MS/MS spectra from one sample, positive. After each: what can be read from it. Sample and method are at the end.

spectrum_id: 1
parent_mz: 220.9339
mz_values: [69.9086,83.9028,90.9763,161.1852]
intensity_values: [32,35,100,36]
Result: Reads as inorganic or metal-containing ion. (p = 0.65). RT = 534 s CE 35.

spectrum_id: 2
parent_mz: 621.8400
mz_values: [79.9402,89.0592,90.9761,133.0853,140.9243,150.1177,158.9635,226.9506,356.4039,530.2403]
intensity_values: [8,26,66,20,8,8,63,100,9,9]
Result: Reads as inorganic or metal-containing ion. (p = 0.80) The spectrum may be mixed. RT = 541 s CE 35.

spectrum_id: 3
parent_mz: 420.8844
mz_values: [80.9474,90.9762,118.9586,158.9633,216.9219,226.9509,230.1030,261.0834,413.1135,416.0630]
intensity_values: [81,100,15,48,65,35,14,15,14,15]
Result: Reads as inorganic or metal-containing ion. (p = 0.80). RT = 541 s CE 35.

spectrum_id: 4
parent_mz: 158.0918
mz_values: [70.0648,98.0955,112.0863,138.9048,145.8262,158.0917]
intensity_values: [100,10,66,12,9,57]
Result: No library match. Formula candidates: C6H12N3O2+ (score 0.78, explains 77%). The first would be C6H11N3O2 as [M+H]+. Assuming C6H12N3O2+: fragment formulas: 112.0863 C5H10N3+, 70.0648 C4H8N+. Losses from the precursor: CH2O2 to 112.0863. RT = 544 s CE 35.

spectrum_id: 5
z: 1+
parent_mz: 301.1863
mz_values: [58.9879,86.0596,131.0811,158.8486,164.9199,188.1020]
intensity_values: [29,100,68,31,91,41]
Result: C13H25N4O4+; most likely C13H24N4O4 as [M+H]+. No structure assigned. Class: Carboxylic acids and derivatives. A better scan would help confirm this. (p = 0.93). RT = 545 s CE 35.
Candidates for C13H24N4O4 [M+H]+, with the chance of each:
- CC(C)CC(N)C(=O)NCC(=O)N1CC(O)CC1C(N)=O (in silico) 0.13
- CCC(C)C(N)C(=O)NCC(=O)N1CC(O)CC1C(N)=O (in silico) 0.07
- something else 0.80

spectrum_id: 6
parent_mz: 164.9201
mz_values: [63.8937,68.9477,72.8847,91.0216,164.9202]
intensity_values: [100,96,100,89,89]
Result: Reads as inorganic or metal-containing ion. (p = 0.65). RT = 545 s CE 35.

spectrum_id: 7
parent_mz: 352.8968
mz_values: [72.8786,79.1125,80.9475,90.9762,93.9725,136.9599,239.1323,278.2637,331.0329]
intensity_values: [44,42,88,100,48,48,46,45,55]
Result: Reads as inorganic or metal-containing ion. A better scan would help confirm this. (p = 0.78). RT = 547 s CE 35.

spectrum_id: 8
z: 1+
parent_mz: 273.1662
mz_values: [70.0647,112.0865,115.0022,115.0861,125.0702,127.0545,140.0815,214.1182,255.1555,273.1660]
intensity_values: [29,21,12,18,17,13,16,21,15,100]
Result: C10H21N6O3+; most likely C10H20N6O3 as [M+H]+. No structure assigned. Class: Carboxylic acids and derivatives. A better scan would help confirm this. (p = 0.91). RT = 548 s CE 35.
Candidates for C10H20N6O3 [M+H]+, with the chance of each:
- NC(N)=NCCCC(N)C(=O)NCC(=O)NCC=O 0.15
- CC(=O)NC(CCCN=C(N)N)C(=O)NCC(N)=O (in silico) 0.12
- NCC(=O)NC(CCCN=C(N)N)C(=O)NCC=O 0.04
- something else 0.69

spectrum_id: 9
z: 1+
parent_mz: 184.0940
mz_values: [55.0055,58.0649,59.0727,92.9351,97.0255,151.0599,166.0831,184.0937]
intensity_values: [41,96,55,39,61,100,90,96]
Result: C7H15NNaO3+; most likely C7H15NO3 as [M+Na]+. No structure assigned. Another ion of the same compound would help confirm this. (p = 0.71). RT = 549 s CE 35.

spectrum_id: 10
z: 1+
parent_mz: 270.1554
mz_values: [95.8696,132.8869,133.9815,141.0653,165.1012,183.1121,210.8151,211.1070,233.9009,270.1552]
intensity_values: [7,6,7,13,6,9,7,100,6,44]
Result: C11H20N5O3+; most likely C11H19N5O3 as [M+H]+. No structure assigned. Class: Carboxylic acids and derivatives. A better scan would help confirm this. (p = 0.92). RT = 550 s CE 35.
Candidates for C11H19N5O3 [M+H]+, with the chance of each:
- N=C(N)NCCCC1NC(=O)C2CC(O)CN2C1=O (in silico) 0.18
- something else 0.82

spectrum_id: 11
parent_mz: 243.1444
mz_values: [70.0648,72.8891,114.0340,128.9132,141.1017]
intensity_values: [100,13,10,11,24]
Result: Peaks explained: 141.1017 C7H13N2O+, 70.0648 C4H8N+. Tentative composition C10H19N4O3+. Class: Carboxylic acids and derivatives. (p = 0.79). RT = 550 s CE 35.
Candidates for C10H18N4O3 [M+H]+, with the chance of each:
- CC(NC(=O)C1CCCN1)C(=O)NCC(N)=O (in silico) 0.10
- something else 0.90

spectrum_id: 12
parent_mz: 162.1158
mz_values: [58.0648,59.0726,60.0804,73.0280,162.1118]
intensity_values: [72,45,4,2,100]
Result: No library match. No formula scored well. The spectrum may be mixed. RT = 551 s CE 35.

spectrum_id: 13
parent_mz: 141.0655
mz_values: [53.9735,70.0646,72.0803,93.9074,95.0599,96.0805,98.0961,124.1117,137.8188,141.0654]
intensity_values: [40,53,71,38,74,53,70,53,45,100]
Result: Ion formula C6H9N2O2+; adduct and structure open. A better scan would help confirm this. Some main peaks are unassigned, so the spectrum may be mixed. The spectrum may be mixed. RT = 554 s CE 35.

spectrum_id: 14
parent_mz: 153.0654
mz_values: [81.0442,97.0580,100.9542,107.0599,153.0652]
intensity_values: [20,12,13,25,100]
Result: C7H9N2O2+; most likely C7H8N2O2 as [M+H]+. No structure assigned. (p = 0.83) The spectrum may be mixed. RT = 556 s CE 35.
Candidates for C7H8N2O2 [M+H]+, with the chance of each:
- 3-(pyrimidin-2-yl)propanoic acid, O=C(O)CCc1ncccn1 0.11
- 4-(1H-imidazol-5-yl)but-3-enoic acid, O=C(O)CC=Cc1cnc[nH]1 0.05
- something else 0.84

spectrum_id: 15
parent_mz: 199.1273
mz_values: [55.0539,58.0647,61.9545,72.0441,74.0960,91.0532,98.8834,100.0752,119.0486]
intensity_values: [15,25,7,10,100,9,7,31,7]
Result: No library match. No formula scored well. The spectrum may be mixed. RT = 556 s CE 35.

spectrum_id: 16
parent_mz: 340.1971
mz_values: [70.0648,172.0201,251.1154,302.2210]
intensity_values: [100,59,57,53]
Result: Ion formula C15H26N5O4+; adduct and structure open. A better scan would help confirm this. RT = 559 s CE 35.

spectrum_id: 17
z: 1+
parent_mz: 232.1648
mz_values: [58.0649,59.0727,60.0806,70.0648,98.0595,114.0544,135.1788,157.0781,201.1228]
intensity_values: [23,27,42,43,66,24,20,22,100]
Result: Main product ions: 201.1228 C9H17N2O3+, 114.0544 C5H8NO2+, 98.0595 C5H8NO+, 70.0648 C4H8N+, 60.0806 C3H10N+, 58.0649 C3H8N+. Tentative composition C10H22N3O3+. (p = 0.57). RT = 560 s CE 35.

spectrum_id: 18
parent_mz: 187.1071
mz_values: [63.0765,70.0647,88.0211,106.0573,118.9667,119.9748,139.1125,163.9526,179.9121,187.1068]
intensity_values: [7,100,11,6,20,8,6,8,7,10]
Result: C8H15N2O3+; most likely C8H14N2O3 as [M+H]+. No structure assigned. A better scan would help confirm this. (p = 0.79). RT = 560 s CE 35.
Candidates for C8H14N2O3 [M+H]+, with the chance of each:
- Alanyl-proline, CC(N)C(=O)N1CCCC1C(=O)O 0.20
- H-pro-ala-oh, CC(NC(=O)C1CCCN1)C(=O)O 0.06
- something else 0.74

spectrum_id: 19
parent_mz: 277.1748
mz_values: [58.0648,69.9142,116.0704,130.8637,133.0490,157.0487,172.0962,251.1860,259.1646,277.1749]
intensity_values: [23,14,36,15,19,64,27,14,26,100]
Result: Tentative composition C12H25N2O5+. Another ion of the same compound would help confirm this. (p = 0.90). RT = 562 s CE 35.

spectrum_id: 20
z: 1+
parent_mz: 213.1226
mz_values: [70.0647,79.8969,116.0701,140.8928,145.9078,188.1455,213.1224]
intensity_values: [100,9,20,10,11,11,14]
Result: C10H17N2O3+; most likely C10H16N2O3 as [M+H]+. No structure assigned. Class: Carboxylic acids and derivatives. (p = 0.83). RT = 562 s CE 35.
Candidates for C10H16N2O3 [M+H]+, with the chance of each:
- Pro-Pro, O=C(O)C1CCCN1C(=O)C1CCCN1 0.26
- something else 0.74

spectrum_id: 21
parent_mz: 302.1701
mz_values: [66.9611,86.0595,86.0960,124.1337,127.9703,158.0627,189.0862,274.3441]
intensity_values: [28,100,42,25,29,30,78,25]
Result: Ion formula C13H24N3O5+; adduct and structure open. A better scan would help confirm this. (p = 0.91). RT = 566 s CE 35.

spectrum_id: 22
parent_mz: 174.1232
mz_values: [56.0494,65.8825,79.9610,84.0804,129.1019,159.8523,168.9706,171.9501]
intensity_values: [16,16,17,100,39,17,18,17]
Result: Ion formula C7H16N3O2+; adduct and structure open. A better scan would help confirm this. (p = 0.96). RT = 567 s CE 35.

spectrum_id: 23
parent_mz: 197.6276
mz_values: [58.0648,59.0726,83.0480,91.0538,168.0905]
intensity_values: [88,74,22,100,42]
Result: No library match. No formula scored well. RT = 568 s CE 35.

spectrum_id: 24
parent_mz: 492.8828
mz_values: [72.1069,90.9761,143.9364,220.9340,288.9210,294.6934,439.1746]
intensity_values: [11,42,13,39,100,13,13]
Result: Reads as inorganic or metal-containing ion. (p = 0.80). RT = 570 s CE 35.

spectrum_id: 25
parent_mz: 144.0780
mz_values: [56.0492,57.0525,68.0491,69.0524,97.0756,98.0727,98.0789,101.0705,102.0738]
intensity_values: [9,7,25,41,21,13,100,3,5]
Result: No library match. No formula scored well. The spectrum may be mixed. RT = 571 s CE 35.

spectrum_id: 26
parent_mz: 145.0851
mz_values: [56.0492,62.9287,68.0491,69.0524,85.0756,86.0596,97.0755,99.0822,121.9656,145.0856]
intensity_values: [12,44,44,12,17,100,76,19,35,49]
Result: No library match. No formula scored well. The spectrum may be mixed. RT = 572 s CE 35.

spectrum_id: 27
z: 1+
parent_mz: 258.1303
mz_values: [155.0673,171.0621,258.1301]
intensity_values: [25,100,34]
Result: Fragments: 171.0621 C6H12NaO4+, 155.0673 C6H12NaO3+. Tentative composition C10H21NNaO5+. (p = 0.63). RT = 572 s CE 35.

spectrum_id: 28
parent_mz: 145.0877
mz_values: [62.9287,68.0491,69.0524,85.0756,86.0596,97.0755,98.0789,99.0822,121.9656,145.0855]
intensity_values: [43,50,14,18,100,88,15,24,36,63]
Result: Tentative composition C6H11N2O2+. What was isolated is the M+2 isotope of that ion. (p = 0.50) The spectrum may be mixed. RT = 573 s CE 35.

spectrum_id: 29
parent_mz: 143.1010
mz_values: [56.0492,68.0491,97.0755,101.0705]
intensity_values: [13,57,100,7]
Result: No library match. No formula scored well. The spectrum may be mixed. RT = 573 s CE 35.

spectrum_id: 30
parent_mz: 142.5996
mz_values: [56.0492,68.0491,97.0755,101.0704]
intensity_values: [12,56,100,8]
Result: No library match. No formula scored well. The spectrum may be mixed. RT = 573 s CE 35.

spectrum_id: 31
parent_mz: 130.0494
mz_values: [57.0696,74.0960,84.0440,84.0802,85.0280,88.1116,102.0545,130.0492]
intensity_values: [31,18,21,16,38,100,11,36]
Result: Fragments: 102.0545 C4H8NO2+, 85.0280 C4H5O2+, 84.0440 C4H6NO+. C5H8NO3+; most likely C5H7NO3 as [M+H]+. No structure assigned. The spectrum may be mixed. RT = 573 s CE 35.

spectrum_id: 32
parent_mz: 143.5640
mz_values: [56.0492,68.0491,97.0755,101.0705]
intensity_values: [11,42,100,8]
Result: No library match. No formula scored well. The spectrum may be mixed. RT = 574 s CE 35.

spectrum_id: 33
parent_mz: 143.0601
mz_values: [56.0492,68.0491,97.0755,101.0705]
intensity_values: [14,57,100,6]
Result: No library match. No formula scored well. The spectrum may be mixed. RT = 575 s CE 35.

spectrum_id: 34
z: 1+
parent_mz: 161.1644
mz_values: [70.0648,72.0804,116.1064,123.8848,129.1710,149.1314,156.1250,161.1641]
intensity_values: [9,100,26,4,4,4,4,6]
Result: Main product ions: 116.1064 C6H14NO+, 72.0804 C4H10N+, 70.0648 C4H8N+. Tentatively 2-[2-(dimethylamino)ethoxy]-N,N-dimethylethanamine, CN(C)CCOCCN(C)C (C8H20N2O, [M+H]+). Class: Organonitrogen compounds. (p = 0.66). RT = 578 s CE 35.
Candidates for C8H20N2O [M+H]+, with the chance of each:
- 2-[2-(dimethylamino)ethoxy]-N,N-dimethylethanamine, CN(C)CCOCCN(C)C 0.66
- something else 0.34

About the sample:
Source: Homo sapiens
Acquired on: Obitrap ID-X Tribrid
Decomposition stage: Skeletonised
Time: 219 days post-mortem
Material: tibial bone
Method: HILIC, positive ESI, metabolomics
Clinical group: deceased body donor
Title: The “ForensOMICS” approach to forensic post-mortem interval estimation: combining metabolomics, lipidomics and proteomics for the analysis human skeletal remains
